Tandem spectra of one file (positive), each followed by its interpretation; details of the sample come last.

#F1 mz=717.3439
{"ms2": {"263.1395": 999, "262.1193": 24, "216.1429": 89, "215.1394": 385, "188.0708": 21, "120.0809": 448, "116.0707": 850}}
Low-mass fragments fit 120.0809 C8H10N+, 116.0707 C5H10NO2+. Often a marker: 120.0809 (phenylalanine immonium); isomers are possible. No formula scored well. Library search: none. Eluted at 104 s.

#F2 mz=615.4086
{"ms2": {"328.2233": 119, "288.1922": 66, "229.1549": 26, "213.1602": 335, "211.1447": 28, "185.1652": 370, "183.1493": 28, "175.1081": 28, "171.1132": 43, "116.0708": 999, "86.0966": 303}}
Low-mass fragments fit 116.0708 C5H10NO2+, 86.0966 C5H12N+. Often a marker: 86.0966 (leucine or isoleucine immonium); isomers are possible. No formula scored well. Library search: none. Eluted at 107 s.

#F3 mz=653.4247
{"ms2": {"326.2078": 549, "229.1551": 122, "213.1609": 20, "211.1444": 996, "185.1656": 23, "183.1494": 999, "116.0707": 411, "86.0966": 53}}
Tentative composition C32H57N6O8+. Confidence 0.51. Eluted at 106 s.
Peaks:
86.0966 C5H12N+
116.0707 C5H10NO2+
183.1494 C10H19N2O+
211.1444 C11H19N2O2+
229.1551 C11H21N2O3+
326.2078 C16H28N3O4+

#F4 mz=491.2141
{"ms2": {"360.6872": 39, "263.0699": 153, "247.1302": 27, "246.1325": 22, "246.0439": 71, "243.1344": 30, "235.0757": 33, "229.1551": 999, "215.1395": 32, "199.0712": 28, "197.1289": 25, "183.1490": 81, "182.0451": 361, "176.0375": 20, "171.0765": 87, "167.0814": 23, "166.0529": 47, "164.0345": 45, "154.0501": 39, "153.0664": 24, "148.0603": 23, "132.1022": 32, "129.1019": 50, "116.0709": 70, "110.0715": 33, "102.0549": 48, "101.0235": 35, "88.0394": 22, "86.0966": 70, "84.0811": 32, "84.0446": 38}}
Low-mass fragments fit 171.0765 C7H11N2O3+, 116.0709 C5H10NO2+, 86.0966 C5H12N+. No formula scored well. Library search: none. Eluted at 93 s.

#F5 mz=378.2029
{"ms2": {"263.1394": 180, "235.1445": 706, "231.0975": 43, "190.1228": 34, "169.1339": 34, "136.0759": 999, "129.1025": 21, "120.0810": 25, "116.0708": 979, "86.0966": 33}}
Tentatively Tyr-Val-Pro, CC(C)C(NC(=O)C(N)Cc1ccc(O)cc1)C(=O)N1CCCC1C(=O)O or a related isomer (C19H27N3O5, [M+H]+). Confidence 0.52. Eluted at 98 s.
Chance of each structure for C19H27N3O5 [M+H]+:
Val-Tyr-Pro, CC(C)C(N)C(=O)NC(Cc1ccc(O)cc1)C(=O)N1CCCC1C(=O)O, p=0.27
Tyr-Val-Pro, CC(C)C(NC(=O)C(N)Cc1ccc(O)cc1)C(=O)N1CCCC1C(=O)O, p=0.20
something else, p=0.53
Peaks:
116.0708 C5H10NO2+
136.0759 C8H10NO+
231.0975 C9H15N2O5+
235.1445 C13H19N2O2+
263.1394 C14H19N2O3+

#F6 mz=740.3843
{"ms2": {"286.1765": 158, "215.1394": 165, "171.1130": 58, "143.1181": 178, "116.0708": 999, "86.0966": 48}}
Low-mass fragments fit 143.1181 C7H15N2O+, 116.0708 C5H10NO2+. No formula scored well. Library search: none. Eluted at 102 s.

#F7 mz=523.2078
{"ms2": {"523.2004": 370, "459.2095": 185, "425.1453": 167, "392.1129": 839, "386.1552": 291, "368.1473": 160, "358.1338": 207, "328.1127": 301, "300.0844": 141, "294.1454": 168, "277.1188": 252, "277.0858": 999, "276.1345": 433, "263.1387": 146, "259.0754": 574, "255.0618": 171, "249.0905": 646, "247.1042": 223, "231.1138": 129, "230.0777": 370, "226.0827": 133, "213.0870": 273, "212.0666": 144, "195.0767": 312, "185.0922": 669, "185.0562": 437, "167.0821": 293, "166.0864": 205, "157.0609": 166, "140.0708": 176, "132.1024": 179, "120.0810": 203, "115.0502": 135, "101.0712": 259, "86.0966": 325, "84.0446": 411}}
Low-mass fragments fit 157.0609 C6H9N2O3+, 140.0708 C7H10NO2+, 132.1024 C6H14NO2+, 120.0810 C8H10N+, 115.0502 C4H7N2O2+, 101.0712 C4H9N2O+, 86.0966 C5H12N+, 84.0446 C4H6NO+. Often a marker: 120.0810 (phenylalanine immonium), 84.0446 (glutamate or glutamine fragment); isomers are possible. Tentative formulas, best first: C28H31N2O8+ 0.42. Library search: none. Eluted at 89 s.

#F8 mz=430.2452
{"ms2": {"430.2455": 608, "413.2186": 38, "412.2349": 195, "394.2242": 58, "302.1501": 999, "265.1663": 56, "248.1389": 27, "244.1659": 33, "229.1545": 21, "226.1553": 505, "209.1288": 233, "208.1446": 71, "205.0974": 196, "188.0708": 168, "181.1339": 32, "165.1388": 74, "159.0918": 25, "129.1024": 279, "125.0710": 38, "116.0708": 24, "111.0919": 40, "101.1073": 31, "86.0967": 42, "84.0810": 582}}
[M+H]+ of C22H31N5O4; probably NCCCCC(N)C(=O)N1CCCC1C(=O)NC(Cc1c[nH]c2ccccc12)C(=O)O or a near isomer. Confidence 0.72. Eluted at 93 s.
Chance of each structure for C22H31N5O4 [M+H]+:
NCCCCC(N)C(=O)N1CCCC1C(=O)NC(Cc1c[nH]c2ccccc12)C(=O)O, p=0.72
something else, p=0.28
Peaks:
84.0810 C5H10N+
86.0967 C5H12N+
129.1024 C6H13N2O+
165.1388 C10H17N2+
188.0708 C11H10NO2+
205.0974 C11H13N2O2+
208.1446 C11H18N3O+
209.1288 C11H17N2O2+
226.1553 C11H20N3O2+
265.1663 C13H21N4O2+
302.1501 C16H20N3O3+
394.2242 C22H28N5O2+ (loss of 2 H2O)
412.2349 C22H30N5O3+ (loss of H2O)
430.2455 C22H32N5O4+ precursor

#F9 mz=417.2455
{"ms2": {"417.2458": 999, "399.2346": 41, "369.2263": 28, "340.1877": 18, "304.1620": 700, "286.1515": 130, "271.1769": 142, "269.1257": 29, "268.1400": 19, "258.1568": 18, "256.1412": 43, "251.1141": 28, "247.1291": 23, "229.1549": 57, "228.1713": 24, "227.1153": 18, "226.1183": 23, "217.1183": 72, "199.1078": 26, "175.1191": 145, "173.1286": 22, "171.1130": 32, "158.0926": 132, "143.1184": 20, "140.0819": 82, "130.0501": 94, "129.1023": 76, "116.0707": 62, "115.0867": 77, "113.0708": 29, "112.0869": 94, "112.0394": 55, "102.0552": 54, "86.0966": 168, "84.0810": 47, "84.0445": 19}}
Low-mass fragments fit 158.0926 C6H12N3O2+, 140.0819 C6H10N3O+, 130.0501 C5H8NO3+, 116.0707 C5H10NO2+, 115.0867 C5H11N2O+, 112.0869 C5H10N3+, 112.0394 C5H6NO2+, 102.0552 C4H8NO2+, 86.0966 C5H12N+, 84.0810 C5H10N+. Often a marker: 86.0966 (leucine or isoleucine immonium); isomers are possible. Tentative formulas, best first: C17H33N6O6+ 0.23. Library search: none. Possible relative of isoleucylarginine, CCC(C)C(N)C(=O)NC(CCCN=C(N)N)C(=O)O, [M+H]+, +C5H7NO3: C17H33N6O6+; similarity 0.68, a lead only. Eluted at 88 s.

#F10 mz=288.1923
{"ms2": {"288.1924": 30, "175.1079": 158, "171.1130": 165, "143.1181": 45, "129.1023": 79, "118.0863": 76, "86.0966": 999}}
Tentatively Ile-Gly-Val, CCC(C)C(N)C(=O)NCC(=O)NC(C(=O)O)C(C)C or a related isomer (C13H25N3O4, [M+H]+). Confidence 0.57. Eluted at 106 s.
Chance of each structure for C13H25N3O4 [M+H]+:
Ile-Gly-Val, CCC(C)C(N)C(=O)NCC(=O)NC(C(=O)O)C(C)C, p=0.57
Leu-Gly-Val, CC(C)CC(N)C(=O)NCC(=O)NC(C(=O)O)C(C)C, p=0.06
something else, p=0.37
Peaks:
86.0966 C5H12N+
118.0863 C5H12NO2+
129.1023 C6H13N2O+
143.1181 C7H15N2O+
171.1130 C8H15N2O2+
175.1079 C7H15N2O3+
288.1924 C13H26N3O4+ precursor

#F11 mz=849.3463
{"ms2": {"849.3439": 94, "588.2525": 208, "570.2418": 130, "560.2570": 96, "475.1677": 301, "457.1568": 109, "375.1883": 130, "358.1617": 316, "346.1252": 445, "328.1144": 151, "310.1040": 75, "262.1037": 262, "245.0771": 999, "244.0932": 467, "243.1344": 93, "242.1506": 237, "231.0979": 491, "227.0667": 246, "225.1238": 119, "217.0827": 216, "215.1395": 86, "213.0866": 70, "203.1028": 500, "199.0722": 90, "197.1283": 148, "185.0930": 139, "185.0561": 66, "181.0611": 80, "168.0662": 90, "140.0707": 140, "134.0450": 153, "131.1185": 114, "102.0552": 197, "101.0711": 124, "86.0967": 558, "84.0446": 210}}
C33H53N8O18+; most likely C33H52N8O18 as [M+H]+. No structure assigned. Confidence 0.86. Eluted at 93 s.
Peaks:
84.0446 C4H6NO+
86.0967 C5H12N+
101.0711 C4H9N2O+
102.0552 C4H8NO2+
131.1185 C6H15N2O+
134.0450 C4H8NO4+
140.0707 C7H10NO2+
168.0662 C8H10NO3+
181.0611 C8H9N2O3+
185.0561 C7H9N2O4+
185.0930 C8H13N2O3+
197.1283 C10H17N2O2+
203.1028 C8H15N2O4+
213.0866 C9H13N2O4+
215.1395 C10H19N2O3+
225.1238 C11H17N2O3+
231.0979 C9H15N2O5+
242.1506 C11H20N3O3+
849.3439 C33H53N8O18+ precursor

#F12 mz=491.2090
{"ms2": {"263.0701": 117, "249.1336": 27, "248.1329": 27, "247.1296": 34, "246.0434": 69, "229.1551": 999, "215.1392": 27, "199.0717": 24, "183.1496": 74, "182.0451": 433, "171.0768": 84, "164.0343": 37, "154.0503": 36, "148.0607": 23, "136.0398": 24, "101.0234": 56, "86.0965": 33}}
Tentative composition C21H32N4NaO8+. This ion alone may not settle the call. Confidence 0.60. Eluted at 87 s.
Peaks:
101.0234 C4H5O3+
171.0768 C7H11N2O3+
182.0451 C8H8NO4+
183.1496 C10H19N2O+
229.1551 C11H21N2O3+
263.0701 C17H11O3+

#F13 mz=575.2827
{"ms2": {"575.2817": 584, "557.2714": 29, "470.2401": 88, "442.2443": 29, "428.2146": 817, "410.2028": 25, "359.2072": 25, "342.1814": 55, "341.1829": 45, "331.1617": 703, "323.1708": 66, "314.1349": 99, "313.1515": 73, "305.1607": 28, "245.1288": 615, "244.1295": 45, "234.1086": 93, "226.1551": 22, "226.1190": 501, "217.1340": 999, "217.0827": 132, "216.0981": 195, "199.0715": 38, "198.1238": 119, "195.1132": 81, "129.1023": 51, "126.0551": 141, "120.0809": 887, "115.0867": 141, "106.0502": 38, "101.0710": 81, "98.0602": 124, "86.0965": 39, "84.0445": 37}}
[M+H]+ of C27H38N6O8; probably NC(=O)CCC(NC(=O)C1CCCN1C(=O)C1CCCN1C(=O)C(N)Cc1ccccc1)C(=O)NC(CO)C(=O)O or a near isomer. Confidence 0.78. Eluted at 94 s.
Chance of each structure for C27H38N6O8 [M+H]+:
NC(=O)CCC(NC(=O)C1CCCN1C(=O)C1CCCN1C(=O)C(N)Cc1ccccc1)C(=O)NC(CO)C(=O)O, p=0.78
something else, p=0.22
Peaks:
98.0602 C5H8NO+
101.0710 C4H9N2O+
115.0867 C5H11N2O+
120.0809 C8H10N+
126.0551 C6H8NO2+
129.1023 C6H13N2O+
195.1132 C10H15N2O2+
198.1238 C9H16N3O2+
216.0981 C8H14N3O4+
217.1340 C13H17N2O+
226.1190 C10H16N3O3+
234.1086 C8H16N3O5+
244.1295 C10H18N3O4+
245.1288 C14H17N2O2+
313.1515 C13H21N4O5+
314.1349 C13H20N3O6+
331.1617 C13H23N4O6+
341.1829 C15H25N4O5+
342.1814 C19H24N3O3+
428.2146 C18H30N5O7+
470.2401 C24H32N5O5+
575.2817 C27H39N6O8+ precursor

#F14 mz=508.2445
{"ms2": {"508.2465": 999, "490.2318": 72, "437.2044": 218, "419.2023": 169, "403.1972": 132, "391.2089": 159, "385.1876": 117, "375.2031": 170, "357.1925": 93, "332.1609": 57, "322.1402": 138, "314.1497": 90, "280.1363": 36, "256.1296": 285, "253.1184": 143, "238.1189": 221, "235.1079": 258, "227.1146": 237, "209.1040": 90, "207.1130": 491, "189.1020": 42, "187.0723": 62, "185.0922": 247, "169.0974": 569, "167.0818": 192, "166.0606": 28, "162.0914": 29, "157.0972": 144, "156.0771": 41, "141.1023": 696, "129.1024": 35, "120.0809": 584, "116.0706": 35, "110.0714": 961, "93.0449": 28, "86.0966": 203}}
Low-mass fragments fit 167.0818 C8H11N2O2+, 120.0809 C8H10N+, 110.0714 C5H8N3+, 86.0966 C5H12N+. Often a marker: 120.0809 (phenylalanine immonium), 110.0714 (histidine immonium), 86.0966 (leucine or isoleucine immonium); isomers are possible. No formula scored well. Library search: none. Eluted at 103 s.

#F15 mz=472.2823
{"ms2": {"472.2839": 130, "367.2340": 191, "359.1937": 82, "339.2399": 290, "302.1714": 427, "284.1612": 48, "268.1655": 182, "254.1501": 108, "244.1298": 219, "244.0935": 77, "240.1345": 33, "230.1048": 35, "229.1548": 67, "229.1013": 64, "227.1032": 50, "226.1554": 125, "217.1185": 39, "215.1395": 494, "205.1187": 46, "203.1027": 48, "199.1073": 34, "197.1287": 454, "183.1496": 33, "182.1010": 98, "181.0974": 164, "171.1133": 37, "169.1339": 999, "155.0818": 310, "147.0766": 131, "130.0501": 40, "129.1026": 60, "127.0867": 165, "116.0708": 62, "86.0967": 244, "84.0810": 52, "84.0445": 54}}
Low-mass fragments fit 169.1339 C9H17N2O+, 155.0818 C7H11N2O2+, 147.0766 C5H11N2O3+, 129.1026 C6H13N2O+, 127.0867 C6H11N2O+, 116.0708 C5H10NO2+, 86.0967 C5H12N+, 84.0810 C5H10N+, 84.0445 C4H6NO+. Often a marker: 86.0967 (leucine or isoleucine immonium); isomers are possible. No formula scored well. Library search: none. Eluted at 110 s.

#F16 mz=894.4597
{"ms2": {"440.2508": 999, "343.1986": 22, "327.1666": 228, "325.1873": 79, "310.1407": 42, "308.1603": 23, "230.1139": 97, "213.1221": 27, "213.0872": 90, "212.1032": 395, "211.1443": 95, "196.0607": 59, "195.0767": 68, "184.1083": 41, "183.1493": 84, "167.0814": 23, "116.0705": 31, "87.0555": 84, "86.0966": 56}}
Low-mass fragments fit 87.0555 C3H7N2O+, 86.0966 C5H12N+. No formula scored well. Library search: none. Eluted at 102 s.

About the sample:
Source: Bacillus subtilis
Instrument: Q Exactive
Preparation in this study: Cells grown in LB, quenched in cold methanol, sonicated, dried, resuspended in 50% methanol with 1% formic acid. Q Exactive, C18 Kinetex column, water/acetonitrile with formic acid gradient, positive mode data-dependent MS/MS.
Study design: Bacillus subtilis variants recovered before (pre-ST) and after (post-ST) coculture with the soil fungus Setophoma terrestris were profiled by LC-MS/MS. The study asks how the metabolome changed, notably lipopeptides, and what drives the gain of antifungal activity. Many runs here (Bsub4_N) are bioactivity-guided fractions.
Title: Bacillus-Fungus interaction IV
Tags: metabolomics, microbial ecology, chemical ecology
